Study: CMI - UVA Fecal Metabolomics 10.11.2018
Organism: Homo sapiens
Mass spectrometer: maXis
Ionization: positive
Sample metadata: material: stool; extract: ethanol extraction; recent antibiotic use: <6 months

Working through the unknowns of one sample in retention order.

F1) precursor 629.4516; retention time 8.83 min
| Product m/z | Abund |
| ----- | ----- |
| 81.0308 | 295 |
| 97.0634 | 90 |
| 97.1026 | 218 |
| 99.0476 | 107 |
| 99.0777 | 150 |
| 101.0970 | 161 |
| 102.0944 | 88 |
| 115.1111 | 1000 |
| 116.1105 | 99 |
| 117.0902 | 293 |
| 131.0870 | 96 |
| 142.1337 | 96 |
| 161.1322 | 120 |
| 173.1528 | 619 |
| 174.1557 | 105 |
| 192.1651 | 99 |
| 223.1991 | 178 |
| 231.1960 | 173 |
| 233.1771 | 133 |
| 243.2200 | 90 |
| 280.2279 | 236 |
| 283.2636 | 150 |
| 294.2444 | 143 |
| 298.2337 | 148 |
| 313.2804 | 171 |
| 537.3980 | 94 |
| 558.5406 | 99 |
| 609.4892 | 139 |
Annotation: Small ions: 161.1322 C12H17+, 142.1337 C7H16N3+, 115.1111 C7H15O+. No confident formula. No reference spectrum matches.

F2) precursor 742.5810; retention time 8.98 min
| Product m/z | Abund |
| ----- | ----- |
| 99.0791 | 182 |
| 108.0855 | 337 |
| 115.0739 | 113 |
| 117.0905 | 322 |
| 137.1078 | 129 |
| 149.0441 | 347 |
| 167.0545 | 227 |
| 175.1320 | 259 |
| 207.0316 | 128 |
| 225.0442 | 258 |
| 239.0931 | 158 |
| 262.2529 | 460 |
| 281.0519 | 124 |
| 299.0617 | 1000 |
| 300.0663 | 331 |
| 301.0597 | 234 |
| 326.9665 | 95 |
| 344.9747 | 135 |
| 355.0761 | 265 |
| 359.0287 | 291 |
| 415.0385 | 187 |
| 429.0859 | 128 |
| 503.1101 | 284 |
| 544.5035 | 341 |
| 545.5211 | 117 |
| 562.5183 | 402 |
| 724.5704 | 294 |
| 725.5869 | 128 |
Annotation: Losses from the precursor: H2O to 724.5704. Small ions: 149.0441 C5H9O5+, 117.0905 C6H13O2+. No confident formula. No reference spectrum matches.

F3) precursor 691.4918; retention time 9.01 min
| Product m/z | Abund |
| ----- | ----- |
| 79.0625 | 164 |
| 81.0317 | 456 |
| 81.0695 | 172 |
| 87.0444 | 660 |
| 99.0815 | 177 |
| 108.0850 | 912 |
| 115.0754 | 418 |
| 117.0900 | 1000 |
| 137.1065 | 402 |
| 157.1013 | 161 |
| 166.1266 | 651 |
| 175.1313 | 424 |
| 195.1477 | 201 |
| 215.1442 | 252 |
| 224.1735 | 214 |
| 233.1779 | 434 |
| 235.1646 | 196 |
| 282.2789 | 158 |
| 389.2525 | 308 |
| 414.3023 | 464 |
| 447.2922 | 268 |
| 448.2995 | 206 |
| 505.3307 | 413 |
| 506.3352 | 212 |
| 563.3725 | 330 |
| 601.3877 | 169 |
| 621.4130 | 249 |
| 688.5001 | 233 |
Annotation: Small ions: 157.1013 C12H13+, 137.1065 C8H13N2+, 115.0754 C6H11O2+, 81.0695 C6H9+. No confident formula. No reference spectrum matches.

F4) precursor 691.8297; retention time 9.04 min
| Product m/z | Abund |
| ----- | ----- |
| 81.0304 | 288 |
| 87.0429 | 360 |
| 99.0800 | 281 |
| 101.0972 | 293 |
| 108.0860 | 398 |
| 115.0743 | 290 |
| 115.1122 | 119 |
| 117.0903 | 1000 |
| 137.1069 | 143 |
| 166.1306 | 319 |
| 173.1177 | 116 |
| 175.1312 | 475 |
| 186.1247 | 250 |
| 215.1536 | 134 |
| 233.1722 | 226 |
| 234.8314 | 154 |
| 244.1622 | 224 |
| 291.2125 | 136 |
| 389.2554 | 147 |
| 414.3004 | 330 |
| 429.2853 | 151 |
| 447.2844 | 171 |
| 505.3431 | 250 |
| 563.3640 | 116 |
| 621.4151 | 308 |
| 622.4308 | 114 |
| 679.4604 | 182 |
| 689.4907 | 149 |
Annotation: Small ions: 137.1069 C8H13N2+, 117.0903 C6H13O2+, 99.0800 C6H11O+. No confident formula. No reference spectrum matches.

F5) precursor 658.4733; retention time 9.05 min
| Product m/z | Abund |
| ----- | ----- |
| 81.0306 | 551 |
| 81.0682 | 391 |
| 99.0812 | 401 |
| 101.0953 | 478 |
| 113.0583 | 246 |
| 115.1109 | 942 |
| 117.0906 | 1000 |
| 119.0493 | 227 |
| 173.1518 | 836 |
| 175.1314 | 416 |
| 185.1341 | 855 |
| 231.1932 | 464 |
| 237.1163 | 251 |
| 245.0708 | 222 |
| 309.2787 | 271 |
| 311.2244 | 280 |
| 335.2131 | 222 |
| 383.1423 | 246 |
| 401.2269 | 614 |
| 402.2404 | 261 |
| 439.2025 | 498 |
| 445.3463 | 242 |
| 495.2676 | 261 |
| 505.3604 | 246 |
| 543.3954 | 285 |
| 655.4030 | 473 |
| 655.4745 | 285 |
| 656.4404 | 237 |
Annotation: Small ions: 117.0906 C6H13O2+. No confident formula. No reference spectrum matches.

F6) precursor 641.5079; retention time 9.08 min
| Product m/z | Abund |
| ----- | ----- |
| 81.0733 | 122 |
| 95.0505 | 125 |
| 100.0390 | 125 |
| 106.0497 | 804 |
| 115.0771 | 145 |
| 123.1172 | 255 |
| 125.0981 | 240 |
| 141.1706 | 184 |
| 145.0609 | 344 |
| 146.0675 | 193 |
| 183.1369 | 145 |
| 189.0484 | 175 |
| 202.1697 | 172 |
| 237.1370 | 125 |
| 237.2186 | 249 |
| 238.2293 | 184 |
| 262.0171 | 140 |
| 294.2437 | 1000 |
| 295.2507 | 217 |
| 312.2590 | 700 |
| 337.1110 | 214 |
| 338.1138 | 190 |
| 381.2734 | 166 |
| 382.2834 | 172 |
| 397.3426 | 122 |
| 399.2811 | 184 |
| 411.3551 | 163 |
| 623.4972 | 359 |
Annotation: The ion is C36H69N2O7+. A better scan would help confirm this.

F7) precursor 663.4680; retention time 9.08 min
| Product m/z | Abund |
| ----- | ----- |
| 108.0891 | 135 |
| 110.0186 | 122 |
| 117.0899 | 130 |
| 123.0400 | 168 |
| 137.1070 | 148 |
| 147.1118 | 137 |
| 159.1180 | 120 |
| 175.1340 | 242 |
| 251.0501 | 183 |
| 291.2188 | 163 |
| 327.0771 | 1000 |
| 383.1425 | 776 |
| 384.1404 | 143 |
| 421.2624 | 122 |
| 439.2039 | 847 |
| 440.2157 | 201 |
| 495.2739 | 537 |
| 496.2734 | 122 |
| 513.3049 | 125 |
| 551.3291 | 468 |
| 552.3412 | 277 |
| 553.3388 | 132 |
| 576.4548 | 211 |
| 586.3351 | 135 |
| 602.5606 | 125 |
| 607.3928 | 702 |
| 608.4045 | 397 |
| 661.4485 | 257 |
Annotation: Small ions: 137.1070 C8H13N2+. No confident formula. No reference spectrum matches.

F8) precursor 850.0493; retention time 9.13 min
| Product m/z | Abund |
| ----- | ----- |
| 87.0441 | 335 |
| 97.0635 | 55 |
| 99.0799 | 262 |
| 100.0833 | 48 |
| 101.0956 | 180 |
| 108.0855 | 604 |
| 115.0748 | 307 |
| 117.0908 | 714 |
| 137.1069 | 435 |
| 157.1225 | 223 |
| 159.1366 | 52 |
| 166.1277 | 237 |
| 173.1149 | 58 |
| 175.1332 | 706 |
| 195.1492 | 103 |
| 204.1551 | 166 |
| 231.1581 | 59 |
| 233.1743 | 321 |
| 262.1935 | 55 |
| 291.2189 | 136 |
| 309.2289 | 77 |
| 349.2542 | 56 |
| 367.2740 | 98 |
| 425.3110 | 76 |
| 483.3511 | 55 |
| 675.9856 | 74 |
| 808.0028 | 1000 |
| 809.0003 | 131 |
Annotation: Small ions: 157.1225 C9H17O2+, 137.1069 C8H13N2+, 117.0908 C6H13O2+, 115.0748 C6H11O2+, 101.0956 C6H13O+, 99.0799 C6H11O+, 87.0441 C4H7O2+. No confident formula. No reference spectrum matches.

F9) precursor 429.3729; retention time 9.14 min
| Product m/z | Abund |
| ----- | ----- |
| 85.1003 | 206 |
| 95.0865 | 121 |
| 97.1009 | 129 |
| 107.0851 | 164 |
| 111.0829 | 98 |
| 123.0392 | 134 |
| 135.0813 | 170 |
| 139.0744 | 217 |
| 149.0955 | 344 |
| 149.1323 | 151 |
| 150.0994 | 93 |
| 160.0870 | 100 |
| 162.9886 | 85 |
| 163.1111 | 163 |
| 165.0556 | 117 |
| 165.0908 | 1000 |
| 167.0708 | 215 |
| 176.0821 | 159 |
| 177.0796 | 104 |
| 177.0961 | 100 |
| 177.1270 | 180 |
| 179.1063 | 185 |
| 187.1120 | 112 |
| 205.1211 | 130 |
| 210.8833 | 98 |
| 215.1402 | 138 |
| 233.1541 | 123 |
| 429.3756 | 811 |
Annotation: Formula candidates: C29H49O2+ (55% of fragment height). Assuming C29H49O2+: fragment formulas: 205.1211 C13H17O2+, 187.1120 C13H15O+, 179.1063 C11H15O2+, 177.1270 C12H17O+, 165.0908 C10H13O2+, 163.1111 C11H15O+, 149.1323 C11H17+, 149.0955 C10H13O+, 139.0744 C8H11O2+, 107.0851 C8H11+, 97.1009 C7H13+, 85.1003 C6H13+. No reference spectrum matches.

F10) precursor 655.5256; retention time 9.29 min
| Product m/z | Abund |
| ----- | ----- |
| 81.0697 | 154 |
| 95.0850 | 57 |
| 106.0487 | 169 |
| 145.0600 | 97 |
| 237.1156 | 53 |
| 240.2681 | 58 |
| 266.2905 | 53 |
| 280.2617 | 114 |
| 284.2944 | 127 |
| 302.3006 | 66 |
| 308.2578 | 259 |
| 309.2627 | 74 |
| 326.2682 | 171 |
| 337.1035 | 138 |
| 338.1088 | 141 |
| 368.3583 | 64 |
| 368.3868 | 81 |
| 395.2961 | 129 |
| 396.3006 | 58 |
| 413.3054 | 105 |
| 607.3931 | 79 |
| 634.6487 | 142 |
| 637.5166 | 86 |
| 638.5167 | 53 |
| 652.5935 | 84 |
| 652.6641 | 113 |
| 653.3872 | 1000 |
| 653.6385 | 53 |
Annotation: Likely formula C37H70N2O7 ([M+H]+, ion C37H71N2O7+).

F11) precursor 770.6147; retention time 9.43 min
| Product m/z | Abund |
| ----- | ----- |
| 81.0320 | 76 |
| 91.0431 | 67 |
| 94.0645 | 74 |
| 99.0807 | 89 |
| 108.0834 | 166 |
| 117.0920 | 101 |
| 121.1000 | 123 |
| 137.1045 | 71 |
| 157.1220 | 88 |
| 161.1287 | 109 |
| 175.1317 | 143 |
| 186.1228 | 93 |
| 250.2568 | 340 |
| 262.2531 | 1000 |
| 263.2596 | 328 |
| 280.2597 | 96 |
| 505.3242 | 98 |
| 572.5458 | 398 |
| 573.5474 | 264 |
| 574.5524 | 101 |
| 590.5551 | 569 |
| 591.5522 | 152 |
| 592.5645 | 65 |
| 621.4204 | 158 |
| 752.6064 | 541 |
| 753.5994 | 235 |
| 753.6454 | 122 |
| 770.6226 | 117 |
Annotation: The ion is C44H84NO9+. A better scan would help confirm this.

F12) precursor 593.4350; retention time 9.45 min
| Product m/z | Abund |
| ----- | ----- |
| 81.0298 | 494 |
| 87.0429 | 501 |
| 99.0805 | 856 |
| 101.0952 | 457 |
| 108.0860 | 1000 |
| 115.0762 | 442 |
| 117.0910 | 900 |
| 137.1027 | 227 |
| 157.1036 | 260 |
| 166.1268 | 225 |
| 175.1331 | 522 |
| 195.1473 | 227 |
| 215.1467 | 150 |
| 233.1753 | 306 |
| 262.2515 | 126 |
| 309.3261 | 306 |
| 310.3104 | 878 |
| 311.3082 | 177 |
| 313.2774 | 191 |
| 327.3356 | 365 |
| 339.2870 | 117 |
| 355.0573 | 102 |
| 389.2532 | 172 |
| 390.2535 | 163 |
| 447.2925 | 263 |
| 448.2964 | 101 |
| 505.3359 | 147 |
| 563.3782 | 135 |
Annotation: Small ions: 117.0910 C6H13O2+, 99.0805 C6H11O+. No confident formula. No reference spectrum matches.

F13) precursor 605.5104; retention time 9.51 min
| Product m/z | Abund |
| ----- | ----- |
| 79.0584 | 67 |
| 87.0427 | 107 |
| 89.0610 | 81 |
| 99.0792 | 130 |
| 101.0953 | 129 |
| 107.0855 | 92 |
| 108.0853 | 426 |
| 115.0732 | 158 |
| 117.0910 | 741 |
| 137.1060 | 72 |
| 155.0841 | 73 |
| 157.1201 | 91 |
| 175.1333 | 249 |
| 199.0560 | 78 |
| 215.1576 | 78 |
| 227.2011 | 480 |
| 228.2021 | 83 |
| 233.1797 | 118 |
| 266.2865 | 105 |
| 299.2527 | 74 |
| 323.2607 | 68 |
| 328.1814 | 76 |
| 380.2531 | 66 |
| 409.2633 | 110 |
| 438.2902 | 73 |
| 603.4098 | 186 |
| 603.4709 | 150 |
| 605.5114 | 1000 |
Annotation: Best ion formula, uncertain: C36H70NaO5+. This ion alone may not settle the call.

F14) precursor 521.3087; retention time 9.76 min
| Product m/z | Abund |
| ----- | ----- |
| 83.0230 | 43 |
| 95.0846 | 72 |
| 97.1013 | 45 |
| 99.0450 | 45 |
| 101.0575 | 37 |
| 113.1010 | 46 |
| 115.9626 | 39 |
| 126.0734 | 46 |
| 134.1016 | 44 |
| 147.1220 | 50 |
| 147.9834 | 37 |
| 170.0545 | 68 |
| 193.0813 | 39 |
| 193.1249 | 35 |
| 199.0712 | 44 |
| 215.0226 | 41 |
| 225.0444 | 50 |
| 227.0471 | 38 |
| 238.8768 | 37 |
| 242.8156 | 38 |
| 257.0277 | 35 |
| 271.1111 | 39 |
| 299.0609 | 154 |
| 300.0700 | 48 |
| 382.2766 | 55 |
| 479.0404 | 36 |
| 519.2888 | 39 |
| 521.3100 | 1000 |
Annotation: Reads as siloxane background ion. A better scan would help confirm this. Confidence 0.93.

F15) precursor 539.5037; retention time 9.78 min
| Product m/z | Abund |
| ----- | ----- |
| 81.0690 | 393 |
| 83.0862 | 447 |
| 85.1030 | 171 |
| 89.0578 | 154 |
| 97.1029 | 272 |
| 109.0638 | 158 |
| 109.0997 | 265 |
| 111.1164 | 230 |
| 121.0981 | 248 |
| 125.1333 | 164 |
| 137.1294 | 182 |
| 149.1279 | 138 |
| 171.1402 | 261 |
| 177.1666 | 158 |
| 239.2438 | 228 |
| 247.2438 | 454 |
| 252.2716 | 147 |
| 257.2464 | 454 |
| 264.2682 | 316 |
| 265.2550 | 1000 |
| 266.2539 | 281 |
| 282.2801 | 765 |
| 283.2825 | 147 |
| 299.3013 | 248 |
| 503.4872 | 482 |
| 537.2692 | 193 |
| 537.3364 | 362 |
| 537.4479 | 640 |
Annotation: The ion is C34H67O4+. A better scan would help confirm this. Much of the strong signal is not assigned to this ion.

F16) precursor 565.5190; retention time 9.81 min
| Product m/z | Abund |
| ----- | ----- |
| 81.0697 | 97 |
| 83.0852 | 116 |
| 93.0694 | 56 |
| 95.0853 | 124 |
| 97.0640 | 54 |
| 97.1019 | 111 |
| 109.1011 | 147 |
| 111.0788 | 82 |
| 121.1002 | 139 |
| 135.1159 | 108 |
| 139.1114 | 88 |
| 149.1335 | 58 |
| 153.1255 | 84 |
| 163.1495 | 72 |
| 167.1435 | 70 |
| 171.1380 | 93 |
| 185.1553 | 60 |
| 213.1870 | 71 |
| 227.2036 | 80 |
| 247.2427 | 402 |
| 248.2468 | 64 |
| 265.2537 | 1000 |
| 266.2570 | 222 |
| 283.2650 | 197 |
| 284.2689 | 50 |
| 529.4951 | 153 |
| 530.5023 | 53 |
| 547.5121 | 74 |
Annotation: The ion is C36H69O4+. A better scan would help confirm this.

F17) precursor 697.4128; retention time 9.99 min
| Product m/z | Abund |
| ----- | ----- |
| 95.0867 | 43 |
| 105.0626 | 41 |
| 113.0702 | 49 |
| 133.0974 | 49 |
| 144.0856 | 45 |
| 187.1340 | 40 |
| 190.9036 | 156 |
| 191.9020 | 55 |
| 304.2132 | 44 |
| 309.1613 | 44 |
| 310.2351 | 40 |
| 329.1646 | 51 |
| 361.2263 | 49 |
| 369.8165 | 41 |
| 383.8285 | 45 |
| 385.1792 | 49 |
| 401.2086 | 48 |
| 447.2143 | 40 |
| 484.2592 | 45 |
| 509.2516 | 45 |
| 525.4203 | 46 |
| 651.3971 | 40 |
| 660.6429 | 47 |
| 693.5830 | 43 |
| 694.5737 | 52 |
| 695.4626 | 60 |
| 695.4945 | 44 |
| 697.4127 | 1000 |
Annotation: Small ions: 133.0974 C5H13N2O2+, 113.0702 C5H9N2O+. No confident formula. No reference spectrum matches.
